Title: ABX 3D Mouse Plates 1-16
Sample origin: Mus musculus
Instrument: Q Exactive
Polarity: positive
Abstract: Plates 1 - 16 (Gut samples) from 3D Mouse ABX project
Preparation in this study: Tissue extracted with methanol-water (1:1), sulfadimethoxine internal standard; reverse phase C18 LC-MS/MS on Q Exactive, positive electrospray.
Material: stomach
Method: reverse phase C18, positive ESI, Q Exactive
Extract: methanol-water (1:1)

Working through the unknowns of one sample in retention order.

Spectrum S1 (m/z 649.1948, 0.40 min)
**large (> 30 %)** 85.029 [C4H5O2+],649.197 [C25H38NaO18+ (precursor)],145.050 [C6H9O4+],127.039 [C6H7O3+]
**medium (5–30 %)** 97.029 [C5H5O2+],163.060 [C6H11O5+],365.110 [C14H21O11+],91.039 [C3H7O3+],347.097,444.789,349.237
**small (≤ 5 %)** 366.981,491.543,168.006
Interpretation: Likely formula C25H38O18 ([M+Na]+, ion C25H38NaO18+). This ion alone may not settle the call.

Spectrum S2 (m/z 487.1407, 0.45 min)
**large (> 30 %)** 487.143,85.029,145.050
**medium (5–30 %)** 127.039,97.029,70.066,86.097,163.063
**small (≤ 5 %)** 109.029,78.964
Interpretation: Tentative formulas, best first: C16H27N2O15+, score 0.64. The first would be C16H26N2O15 as [M+H]+. Assuming C16H27N2O15+: peaks explained: 145.050 C6H9O4+, 127.039 C6H7O3+, 109.029 C6H5O2+, 97.029 C5H5O2+, 86.097 C5H12N+, 85.029 C4H5O2+, 70.066 C4H8N+.

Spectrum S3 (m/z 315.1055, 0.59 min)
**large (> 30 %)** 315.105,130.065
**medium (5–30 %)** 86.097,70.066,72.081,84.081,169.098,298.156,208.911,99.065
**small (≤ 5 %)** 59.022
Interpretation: Low-mass fragments fit 130.065 C9H8N+, 86.097 C5H12N+, 84.081 C5H10N+, 72.081 C4H10N+, 70.066 C4H8N+. Often a marker: 130.065 (indole methylene), 86.097 (leucine or isoleucine immonium), 84.081 (lysine or pipecolate immonium); isomers are possible.

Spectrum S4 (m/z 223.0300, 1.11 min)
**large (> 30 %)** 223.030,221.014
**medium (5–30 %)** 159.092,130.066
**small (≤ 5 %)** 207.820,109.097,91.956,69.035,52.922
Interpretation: Not annotated.

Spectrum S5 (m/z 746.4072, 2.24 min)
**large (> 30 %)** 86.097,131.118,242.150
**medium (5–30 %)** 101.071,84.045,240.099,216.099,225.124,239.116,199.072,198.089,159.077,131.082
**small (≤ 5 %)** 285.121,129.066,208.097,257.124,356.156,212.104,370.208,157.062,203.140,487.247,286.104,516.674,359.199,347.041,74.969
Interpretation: Low-mass fragments fit 159.077 C6H11N2O3+, 131.118 C6H15N2O+, 131.082 C5H11N2O2+, 101.071 C4H9N2O+, 86.097 C5H12N+, 84.045 C4H6NO+. Often a marker: 86.097 (leucine or isoleucine immonium), 84.045 (glutamate or glutamine fragment); isomers are possible.

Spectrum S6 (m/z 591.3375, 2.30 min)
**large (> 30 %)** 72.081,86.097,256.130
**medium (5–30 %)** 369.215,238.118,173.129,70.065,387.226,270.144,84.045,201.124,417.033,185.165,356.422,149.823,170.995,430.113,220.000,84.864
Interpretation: Low-mass fragments fit 173.129 C8H17N2O2+, 86.097 C5H12N+, 84.045 C4H6NO+, 72.081 C4H10N+, 70.065 C4H8N+. Often a marker: 86.097 (leucine or isoleucine immonium); isomers are possible.

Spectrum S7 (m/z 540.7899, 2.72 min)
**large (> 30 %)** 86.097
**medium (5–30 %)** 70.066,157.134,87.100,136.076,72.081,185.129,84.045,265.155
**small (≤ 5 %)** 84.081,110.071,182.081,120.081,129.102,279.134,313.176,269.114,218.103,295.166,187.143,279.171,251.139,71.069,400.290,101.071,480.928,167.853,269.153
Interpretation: Low-mass fragments fit 157.134 C8H17N2O+, 86.097 C5H12N+, 84.045 C4H6NO+, 72.081 C4H10N+, 70.066 C4H8N+. Often a marker: 86.097 (leucine or isoleucine immonium), 70.066 (proline immonium); isomers are possible.

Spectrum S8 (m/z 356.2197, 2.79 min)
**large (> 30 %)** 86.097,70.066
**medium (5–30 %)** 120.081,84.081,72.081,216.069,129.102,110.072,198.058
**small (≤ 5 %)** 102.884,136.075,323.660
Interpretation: Low-mass fragments fit 120.081 C8H10N+, 86.097 C5H12N+, 84.081 C5H10N+, 72.081 C4H10N+, 70.066 C4H8N+. Often a marker: 86.097 (leucine or isoleucine immonium), 70.066 (proline immonium); isomers are possible.

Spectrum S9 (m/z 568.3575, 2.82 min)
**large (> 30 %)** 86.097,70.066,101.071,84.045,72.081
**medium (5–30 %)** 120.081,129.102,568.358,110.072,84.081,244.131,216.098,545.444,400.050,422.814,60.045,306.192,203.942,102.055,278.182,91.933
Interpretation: Low-mass fragments fit 120.081 C8H10N+, 102.055 C4H8NO2+, 101.071 C4H9N2O+, 86.097 C5H12N+, 84.081 C5H10N+, 84.045 C4H6NO+, 72.081 C4H10N+, 70.066 C4H8N+, 60.045 C2H6NO+. Often a marker: 120.081 (phenylalanine immonium), 86.097 (leucine or isoleucine immonium), 84.045 (glutamate or glutamine fragment); isomers are possible.

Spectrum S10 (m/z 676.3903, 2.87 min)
**large (> 30 %)** 72.081 [C4H10N+]
**medium (5–30 %)** 240.136,70.066 [C4H8N+],86.097 [C5H12N+],171.076 [C7H11N2O3+],173.128 [C8H17N2O2+],159.077 [C6H11N2O3+],187.109 [C8H15N2O3+],270.146,410.206,159.113 [C7H15N2O2+]
**small (≤ 5 %)** 509.271 [C22H41N2O11+ (C7H13N5 lost)],84.045 [C4H6NO+],231.171 [C11H23N2O3+],258.147 [C12H16N7+],201.124 [C9H17N2O3+],252.133,527.285,189.086,101.071,129.103,60.045,131.082,392.196,380.401,633.277,288.155,271.332
Interpretation: Tentative composition C29H54N7O11+.

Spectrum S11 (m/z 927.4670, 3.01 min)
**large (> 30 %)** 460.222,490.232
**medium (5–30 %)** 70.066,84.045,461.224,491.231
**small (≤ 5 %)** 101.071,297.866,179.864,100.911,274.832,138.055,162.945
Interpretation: Low-mass fragments fit 84.045 C4H6NO+, 70.066 C4H8N+. Often a marker: 70.066 (proline immonium); isomers are possible.

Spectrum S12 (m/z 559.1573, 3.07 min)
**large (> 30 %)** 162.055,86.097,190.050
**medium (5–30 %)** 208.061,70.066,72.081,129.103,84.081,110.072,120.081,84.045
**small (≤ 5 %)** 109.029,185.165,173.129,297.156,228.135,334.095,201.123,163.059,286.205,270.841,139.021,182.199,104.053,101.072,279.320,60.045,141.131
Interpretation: Low-mass fragments fit 129.103 C6H13N2O+, 120.081 C8H10N+, 86.097 C5H12N+, 84.081 C5H10N+, 84.045 C4H6NO+, 72.081 C4H10N+, 70.066 C4H8N+. Often a marker: 86.097 (leucine or isoleucine immonium), 70.066 (proline immonium); isomers are possible. Tentative formulas, best first: C18H33N4O12P2+, score 0.16; C26H27N2O12+, score 0.09.

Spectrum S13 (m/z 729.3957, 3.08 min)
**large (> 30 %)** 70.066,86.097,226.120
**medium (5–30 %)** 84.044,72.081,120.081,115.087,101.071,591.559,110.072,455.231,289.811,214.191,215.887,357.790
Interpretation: Low-mass fragments fit 120.081 C8H10N+, 115.087 C5H11N2O+, 101.071 C4H9N2O+, 86.097 C5H12N+, 84.044 C4H6NO+, 72.081 C4H10N+, 70.066 C4H8N+. Often a marker: 86.097 (leucine or isoleucine immonium), 84.044 (glutamate or glutamine fragment), 70.066 (proline immonium); isomers are possible.

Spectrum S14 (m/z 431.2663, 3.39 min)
**large (> 30 %)** 86.097 [C5H12N+],199.181 [C11H23N2O+],188.071 [C11H10NO2+]
**medium (5–30 %)** 205.098 [C11H13N2O2+],227.176 [C12H23N2O2+],318.182 [C17H24N3O3+ (C6H11NO lost)],70.066 [C4H8N+]
**small (≤ 5 %)** 159.092 [C10H11N2+],146.061 [C9H8NO+],120.081,189.075,200.185,87.100
Interpretation: Likely formula C23H34N4O4 ([M+H]+, ion C23H35N4O4+). Class: Polypeptides.
Ranked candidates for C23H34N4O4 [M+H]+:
- CC(C)CC(N)C(=O)NC(CC(C)C)C(=O)NC(Cc1c[nH]c2ccccc12)C(=O)O, p=0.17
- CCC(C)C(N)C(=O)NC(CC(C)C)C(=O)NC(Cc1c[nH]c2ccccc12)C(=O)O, p=0.12
- CCC(C)C(NC(=O)C(N)CC(C)C)C(=O)NC(Cc1c[nH]c2ccccc12)C(=O)O, p=0.10
- CCC(C)C(N)C(=O)NC(C(=O)NC(Cc1c[nH]c2ccccc12)C(=O)O)C(C)CC, p=0.08
- other, p=0.53

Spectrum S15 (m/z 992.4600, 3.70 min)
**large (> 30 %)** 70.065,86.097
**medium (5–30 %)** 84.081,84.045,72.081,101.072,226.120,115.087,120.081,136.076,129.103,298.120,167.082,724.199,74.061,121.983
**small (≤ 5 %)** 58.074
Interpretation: Low-mass fragments fit 167.082 C8H11N2O2+, 136.076 C8H10NO+, 129.103 C6H13N2O+, 120.081 C8H10N+, 115.087 C5H11N2O+, 101.072 C4H9N2O+, 86.097 C5H12N+, 84.081 C5H10N+, 84.045 C4H6NO+, 74.061 C3H8NO+, 72.081 C4H10N+, 70.065 C4H8N+. Often a marker: 86.097 (leucine or isoleucine immonium), 84.081 (lysine or pipecolate immonium), 84.045 (glutamate or glutamine fragment); isomers are possible.

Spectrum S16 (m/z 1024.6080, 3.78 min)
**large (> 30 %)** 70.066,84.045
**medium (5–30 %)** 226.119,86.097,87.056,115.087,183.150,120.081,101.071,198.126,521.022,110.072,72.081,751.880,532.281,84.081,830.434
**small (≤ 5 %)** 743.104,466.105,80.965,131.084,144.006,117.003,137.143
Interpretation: Low-mass fragments fit 120.081 C8H10N+, 115.087 C5H11N2O+, 101.071 C4H9N2O+, 87.056 C3H7N2O+, 86.097 C5H12N+, 84.081 C5H10N+, 84.045 C4H6NO+, 72.081 C4H10N+, 70.066 C4H8N+. Often a marker: 86.097 (leucine or isoleucine immonium), 84.045 (glutamate or glutamine fragment), 70.066 (proline immonium); isomers are possible.

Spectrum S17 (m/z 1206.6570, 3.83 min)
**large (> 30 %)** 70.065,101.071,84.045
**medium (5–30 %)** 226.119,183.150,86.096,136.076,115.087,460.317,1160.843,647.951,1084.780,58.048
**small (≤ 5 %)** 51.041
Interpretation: Low-mass fragments fit 136.076 C8H10NO+, 115.087 C5H11N2O+, 101.071 C4H9N2O+, 86.096 C5H12N+, 84.045 C4H6NO+, 70.065 C4H8N+. Often a marker: 136.076 (tyrosine immonium), 86.096 (leucine or isoleucine immonium), 84.045 (glutamate or glutamine fragment); isomers are possible.

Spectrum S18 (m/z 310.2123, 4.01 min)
**large (> 30 %)** 110.071 [C5H8N3+],156.077 [C6H10N3O2+ (C10H18O lost)]
**medium (5–30 %)** 310.213 [C16H28N3O3+ (precursor)],95.086 [C7H11+]
**small (≤ 5 %)** 264.208 [C15H26N3O+ (CH2O2 lost)],292.200,79.055 [C6H7+],81.070 [C6H9+],291.194,237.149
Interpretation: [M+H]+ of C16H27N3O3; best candidate, uncertain: C10:0 N-Acyl Histidine, CCCCCCCCCC(=O)NC(Cc1cnc[nH]1)C(=O)O.
Ranked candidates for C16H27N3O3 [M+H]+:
- C10:0 N-Acyl Histidine, CCCCCCCCCC(=O)NC(Cc1cnc[nH]1)C(=O)O, p=0.60
- other, p=0.40

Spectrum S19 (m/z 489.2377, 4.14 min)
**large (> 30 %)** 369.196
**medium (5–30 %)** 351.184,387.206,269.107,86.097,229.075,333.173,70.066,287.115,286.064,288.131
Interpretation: Low-mass fragments fit 86.097 C5H12N+, 70.066 C4H8N+. Often a marker: 86.097 (leucine or isoleucine immonium); isomers are possible. Tentative formulas, best first: C29H33N2O5+, score 0.18.
